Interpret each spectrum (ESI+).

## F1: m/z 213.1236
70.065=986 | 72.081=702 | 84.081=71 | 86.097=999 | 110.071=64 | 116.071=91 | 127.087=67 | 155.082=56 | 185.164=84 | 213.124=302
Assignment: C10H17N2O3+; most likely C10H16N2O3 as [M+H]+. No structure assigned. Class: Carboxylic acids and derivatives. Confidence 0.76. Eluted at 2.1 min.
Peak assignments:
70.065 = C4H8N+
72.081 = C4H10N+
84.081 = C5H10N+
86.097 = C5H12N+
116.071 = C5H10NO2+ (loss of C5H7NO)
127.087 = C6H11N2O+ (loss of C4H6O2)
155.082 = C7H11N2O2+ (loss of C3H6O)
213.124 = C10H17N2O3+ (precursor)
Candidates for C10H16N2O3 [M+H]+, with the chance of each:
Pro-Pro, O=C(O)C1CCCN1C(=O)C1CCCN1 (0.37)
other (0.63)

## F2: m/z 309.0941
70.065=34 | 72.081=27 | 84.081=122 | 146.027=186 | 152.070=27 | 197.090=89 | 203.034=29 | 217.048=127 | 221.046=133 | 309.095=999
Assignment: Low-mass fragments fit 84.081 C5H10N+, 72.081 C4H10N+, 70.065 C4H8N+. Commonly read as 84.081 (lysine or pipecolate immonium), 70.065 (proline immonium), though other structures fit. Eluted at 2.1 min.

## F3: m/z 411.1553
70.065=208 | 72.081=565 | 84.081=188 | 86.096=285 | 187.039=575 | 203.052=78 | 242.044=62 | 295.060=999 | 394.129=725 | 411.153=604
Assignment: Tentative formulas, best first: C22H23N2O6+ (81% of fragment height); C14H27N4O8S+ (85% of fragment height). Under C22H23N2O6+: peaks explained: 394.129 C22H20NO6+, 295.060 C17H11O5+, 242.044 C13H8NO4+, 187.039 C11H7O3+, 86.096 C5H12N+, 84.081 C5H10N+, 72.081 C4H10N+, 70.065 C4H8N+. Losses from the precursor: NH3 to 394.129. Eluted at 2.2 min.

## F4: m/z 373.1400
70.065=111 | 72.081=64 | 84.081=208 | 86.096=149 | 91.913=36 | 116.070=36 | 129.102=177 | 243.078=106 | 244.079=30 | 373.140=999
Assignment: Tentative formulas, best first: C14H26N2NaO6S+ (84% of fragment height). Low-mass fragments fit 129.102 C6H13N2O+, 116.070 C5H10NO2+, 86.096 C5H12N+, 84.081 C5H10N+, 72.081 C4H10N+, 70.065 C4H8N+. Commonly read as 86.096 (leucine or isoleucine immonium), 84.081 (lysine or pipecolate immonium), 70.065 (proline immonium), though other structures fit. Eluted at 2.2 min.

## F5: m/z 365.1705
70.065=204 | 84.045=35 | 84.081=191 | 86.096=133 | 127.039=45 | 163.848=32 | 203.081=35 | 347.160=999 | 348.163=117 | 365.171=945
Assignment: Best ion formula, uncertain: C18H25N2O6+. This scan alone may not settle the call. Confidence 0.85. Eluted at 2.2 min.
Peak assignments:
70.065 = C4H8N+
84.081 = C5H10N+
86.096 = C5H12N+
127.039 = C6H7O3+
347.160 = C18H23N2O5+ (loss of H2O)
365.171 = C18H25N2O6+ (precursor)
Candidates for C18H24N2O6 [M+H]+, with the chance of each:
O=C1C2CCC3C(=O)N(CCO)C(=O)C4CCC(C(=O)N1CCO)C2C34 (0.20)
CC1(C)CCn2c(=O)c(=O)n(CC(O)C(O)C(O)CO)c3cccc1c32 (0.07)
other (0.73)

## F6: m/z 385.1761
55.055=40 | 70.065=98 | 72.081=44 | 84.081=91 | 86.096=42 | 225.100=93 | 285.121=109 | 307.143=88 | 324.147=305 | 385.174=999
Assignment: Best ion formula, uncertain: C21H25N2O5+. This scan alone may not settle the call. Confidence 0.78. Eluted at 2.2 min.
Peak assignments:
55.055 = C4H7+
70.065 = C4H8N+
72.081 = C4H10N+
84.081 = C5H10N+
86.096 = C5H12N+
225.100 = C11H15NO4+•
307.143 = C16H21NO5+•
324.147 = C19H20N2O3+•
385.174 = C21H25N2O5+ (precursor)

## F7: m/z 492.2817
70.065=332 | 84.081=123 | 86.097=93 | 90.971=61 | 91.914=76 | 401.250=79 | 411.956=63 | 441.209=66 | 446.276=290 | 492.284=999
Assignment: [M+H]+ of C24H37N5O6; a weak lead is O=COCN1CCCN2CCN(CC(=O)O)CCCN(CC1)CC(Cc1ccc([N+](=O)[O-])cc1)C2 or something close to it. Confidence 0.51. Eluted at 2.2 min.
Peak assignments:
70.065 = C4H8N+
84.081 = C5H10N+
86.097 = C5H12N+
401.250 = C19H35N3O6+•
446.276 = C23H36N5O4+ (loss of CH2O2)
492.284 = C24H38N5O6+ (precursor)
Candidates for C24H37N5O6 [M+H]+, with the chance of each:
O=COCN1CCCN2CCN(CC(=O)O)CCCN(CC1)CC(Cc1ccc([N+](=O)[O-])cc1)C2 (0.11)
other (0.89)

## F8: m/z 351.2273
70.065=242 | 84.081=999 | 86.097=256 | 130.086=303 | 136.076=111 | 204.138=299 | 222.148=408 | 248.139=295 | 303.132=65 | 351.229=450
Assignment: Tentative formulas, best first: C19H31N2O4+ (70% of fragment height). Top candidate: [M+H]+ of C19H30N2O4. Under C19H31N2O4+: main product ions: 222.148 C13H20NO2+, 204.138 C13H18NO+, 136.076 C8H10NO+, 130.086 C6H12NO2+, 86.097 C5H12N+, 84.081 C5H10N+, 70.065 C4H8N+. Eluted at 2.3 min.

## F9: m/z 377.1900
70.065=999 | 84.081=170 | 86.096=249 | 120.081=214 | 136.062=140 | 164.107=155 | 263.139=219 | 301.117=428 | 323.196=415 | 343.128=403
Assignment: Low-mass fragments fit 164.107 C10H14NO+, 136.062 C5H6N5+, 120.081 C8H10N+, 86.096 C5H12N+, 84.081 C5H10N+, 70.065 C4H8N+. Commonly read as 120.081 (phenylalanine immonium), 86.096 (leucine or isoleucine immonium), 84.081 (lysine or pipecolate immonium), though other structures fit. Eluted at 2.3 min.

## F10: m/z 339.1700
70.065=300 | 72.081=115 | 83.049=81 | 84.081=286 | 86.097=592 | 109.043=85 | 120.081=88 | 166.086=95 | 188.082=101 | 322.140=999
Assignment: Low-mass fragments fit 120.081 C8H10N+, 86.097 C5H12N+, 84.081 C5H10N+, 83.049 C5H7O+, 72.081 C4H10N+, 70.065 C4H8N+. Commonly read as 86.097 (leucine or isoleucine immonium), 84.081 (lysine or pipecolate immonium), 70.065 (proline immonium), though other structures fit. Eluted at 2.3 min.

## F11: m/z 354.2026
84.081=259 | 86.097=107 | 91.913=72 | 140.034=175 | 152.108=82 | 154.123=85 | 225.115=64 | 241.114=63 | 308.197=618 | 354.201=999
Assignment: Tentative formulas, best first: C17H28N3O5+ (70% of fragment height). Losses from the precursor: CH2O2 to 308.197. Low-mass fragments fit 154.123 C9H16NO+, 140.034 C6H6NO3+, 86.097 C5H12N+, 84.081 C5H10N+. Commonly read as 86.097 (leucine or isoleucine immonium), 84.081 (lysine or pipecolate immonium), though other structures fit. Eluted at 2.3 min.

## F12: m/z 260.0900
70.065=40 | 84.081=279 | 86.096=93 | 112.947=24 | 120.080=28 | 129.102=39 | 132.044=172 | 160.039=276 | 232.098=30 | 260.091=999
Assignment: Ion formula C14H14NO4+; adduct and structure open. Confidence 0.99. Eluted at 2.3 min.
Peak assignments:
70.065 = C4H8N+
120.080 = C8H10N+
132.044 = C8H6NO+
160.039 = C9H6NO2+
260.091 = C14H14NO4+ (precursor)
Candidates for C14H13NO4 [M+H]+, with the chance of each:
O=C(OCC=CCO)c1cc(O)nc2ccccc12 (0.06)
[1,3-benzodioxol-5-yl(cyano)methyl] 3-methylbut-2-enoate, CC(C)=CC(=O)OC(C#N)c1ccc2c(c1)OCO2 (0.03)
CC(C)=CC(=O)OCN1C(=O)c2ccccc2C1=O (in silico) (0.03)
other (0.88)

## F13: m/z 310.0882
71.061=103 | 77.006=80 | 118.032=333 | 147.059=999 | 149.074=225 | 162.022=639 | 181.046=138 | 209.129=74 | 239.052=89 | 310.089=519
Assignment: C10H20N3O4S2+; most likely C10H19N3O4S2 as [M+H]+. No structure assigned. Class: Carboxylic acids and derivatives. Confidence 0.79. Eluted at 2.4 min.
Peak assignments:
71.061 = C3H7N2+
77.006 = C2H5OS+
118.032 = C4H8NOS+
147.059 = C5H11N2OS+
149.074 = C5H13N2OS+
162.022 = C5H8NO3S+
181.046 = C5H13N2OS2+
239.052 = C7H15N2O3S2+ (loss of C3H5NO)
310.089 = C10H20N3O4S2+ (precursor)
Candidates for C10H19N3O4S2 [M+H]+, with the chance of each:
CC(=O)NC(CSSCCNC(=O)CCN)C(=O)O (in silico) (0.13)
other (0.87)

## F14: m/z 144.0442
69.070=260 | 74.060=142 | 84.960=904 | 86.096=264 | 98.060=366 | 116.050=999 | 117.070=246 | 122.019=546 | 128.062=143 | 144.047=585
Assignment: Ion formula C9H6NO+; adduct and structure open. Eluted at 2.4 min.

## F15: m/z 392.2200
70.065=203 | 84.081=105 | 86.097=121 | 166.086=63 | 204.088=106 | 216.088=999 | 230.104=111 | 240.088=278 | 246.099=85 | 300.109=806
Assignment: Low-mass fragments fit 86.097 C5H12N+, 84.081 C5H10N+, 70.065 C4H8N+. Commonly read as 70.065 (proline immonium), though other structures fit. Eluted at 2.4 min.

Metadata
Organism or sample type: Mus musculus
Acquired on: Q Exactive
Sample: treatment: heat-killed Mycobacterium vaccae immunization (vs vehicle); time: day 62; social defeat: SD; strain: C57BL/6N; material: feces; method: C18 reverse phase, positive mode, Q Exactive; latitude and longitude as deposited: 40.10 N, 107.25 W; setting: normal light:dark cycle
Project: ONR Primary - Stool
Tags: GNPS, stool, sleep, metabolomics
